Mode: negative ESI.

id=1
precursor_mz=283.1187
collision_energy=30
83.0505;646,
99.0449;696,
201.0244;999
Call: Best ion formula, uncertain: C14H19O6-. A better scan would help confirm this. The spectrum may be mixed. Retention 17.6 min.
Annotated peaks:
  83.0505 C5H7O-
  99.0449 C5H7O2-

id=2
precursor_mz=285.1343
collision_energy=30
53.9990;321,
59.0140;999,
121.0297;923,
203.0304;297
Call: Best ion formula, uncertain: C14H21O6-. The spectrum may be mixed. Retention 17.6 min.
Annotated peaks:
  59.0140 C2H3O2-
  121.0297 C7H5O2-

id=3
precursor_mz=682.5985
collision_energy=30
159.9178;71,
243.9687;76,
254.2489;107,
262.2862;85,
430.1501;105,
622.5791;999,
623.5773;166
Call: Ion formula C41H80NO6-; adduct and structure open. A better scan would help confirm this. Retention 17.5 min.
Annotated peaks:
  254.2489 C16H32NO-
  622.5791 C39H76NO4- loss of C2H4O2

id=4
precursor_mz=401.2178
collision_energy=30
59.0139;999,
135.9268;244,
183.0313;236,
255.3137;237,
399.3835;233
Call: Best ion formula, uncertain: C20H33O8-. The spectrum may be mixed. Retention 17.5 min.
Annotated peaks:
  59.0139 C2H3O2-

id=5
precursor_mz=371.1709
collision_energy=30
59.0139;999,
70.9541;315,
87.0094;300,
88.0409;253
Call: Best ion formula, uncertain: C18H27O8-. The spectrum may be mixed. Retention 17.6 min.
Annotated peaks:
  59.0139 C2H3O2-
  87.0094 C3H3O3-

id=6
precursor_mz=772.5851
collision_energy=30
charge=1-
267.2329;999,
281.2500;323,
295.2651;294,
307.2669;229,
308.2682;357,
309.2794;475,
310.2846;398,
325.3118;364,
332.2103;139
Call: C43H83NO8P-; most likely C43H84NO8P as [M-H]-. No structure assigned. Retention 17.5 min.
Annotated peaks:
  267.2329 C17H31O2-
  295.2651 C19H35O2-
  309.2794 C20H37O2-
  325.3118 C21H41O2-

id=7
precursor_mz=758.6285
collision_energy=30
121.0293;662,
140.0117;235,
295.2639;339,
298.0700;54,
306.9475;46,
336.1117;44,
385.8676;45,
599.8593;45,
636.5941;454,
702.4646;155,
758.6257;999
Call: Best ion formula, uncertain: C43H86N2O6P-. What was isolated is the M+1 isotope of that ion. Retention 17.6 min.

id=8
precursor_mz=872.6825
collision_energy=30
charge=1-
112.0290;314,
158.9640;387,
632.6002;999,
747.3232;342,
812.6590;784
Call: Likely the lipid HexCer 41:1;O3 (C47H91NO9, [M+CH3COO]-). Retention 17.6 min.

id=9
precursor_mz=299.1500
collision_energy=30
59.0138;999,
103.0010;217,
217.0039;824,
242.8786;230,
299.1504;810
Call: Ion formula C15H23O6-; adduct and structure open. This ion alone may not settle the call. The spectrum may be mixed. Retention 17.5 min.

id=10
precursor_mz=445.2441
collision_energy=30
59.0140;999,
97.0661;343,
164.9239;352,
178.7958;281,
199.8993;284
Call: Best ion formula, uncertain: C22H37O9-. A better scan would help confirm this. The spectrum may be mixed. Retention 17.5 min.
Annotated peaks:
  59.0140 C2H3O2-
  97.0661 C6H9O-

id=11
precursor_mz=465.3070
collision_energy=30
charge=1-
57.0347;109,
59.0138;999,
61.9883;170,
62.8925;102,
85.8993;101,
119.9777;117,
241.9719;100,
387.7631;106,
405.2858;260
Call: Precursor loses C2H4O2 to 405.2858. Formula candidates: C23H45O9-, score 0.54. Under C23H45O9-: fragment formulas: 405.2858 C21H41O7-, 59.0138 C2H3O2-, 57.0347 C3H5O-. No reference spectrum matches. Retention 17.5 min.

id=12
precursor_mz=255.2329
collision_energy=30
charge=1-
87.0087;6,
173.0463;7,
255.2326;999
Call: Best ion formula, uncertain: C16H31O2-. A better scan would help confirm this. Retention 17.5 min.

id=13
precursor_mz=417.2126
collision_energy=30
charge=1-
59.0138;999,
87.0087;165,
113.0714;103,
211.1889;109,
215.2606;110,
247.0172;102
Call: Best ion formula, uncertain: C20H33O9-. The spectrum may be mixed. Retention 17.5 min.
Annotated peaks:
  59.0138 C2H3O2-
  87.0087 C3H3O3-

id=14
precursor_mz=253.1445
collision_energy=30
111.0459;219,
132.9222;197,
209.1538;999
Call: C14H21O4-; most likely C14H22O4 as [M-H]-. No structure assigned. The spectrum may be mixed. Retention 17.6 min.
Annotated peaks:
  111.0459 C6H7O2-
  209.1538 C13H21O2- loss of CO2
Structure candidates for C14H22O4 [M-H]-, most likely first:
  C=C1C(=O)OC(CCCCCCCC)C1C(=O)O (0.26)
  4-methyl-2-octyl-5-oxo-2H-furan-3-carboxylic acid, CCCCCCCCC1OC(=O)C(C)=C1C(=O)O (0.05)
  none of these (0.69)

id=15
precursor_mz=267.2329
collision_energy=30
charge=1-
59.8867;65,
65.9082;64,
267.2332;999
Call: Best ion formula, uncertain: C17H31O2-. A better scan would help confirm this. Retention 17.5 min.

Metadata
Species: Caenorhabditis elegans
Acquired on: Thermo Orbitrap ID-X Tribrid
Sample metadata: genotype: osm-8(dr170) ptr-23(dr180) double mutant; method: negative mode lipidomics, C18; time: day 1 adult; medium: NGM plates with OP50, 51 mM NaCl; material: whole worms (day 1 adults); chromatography: Reversed phase; Thermo Accucore Vanquish C18+ UHPLC (100 x 2.1mm, 1.5um)
Study: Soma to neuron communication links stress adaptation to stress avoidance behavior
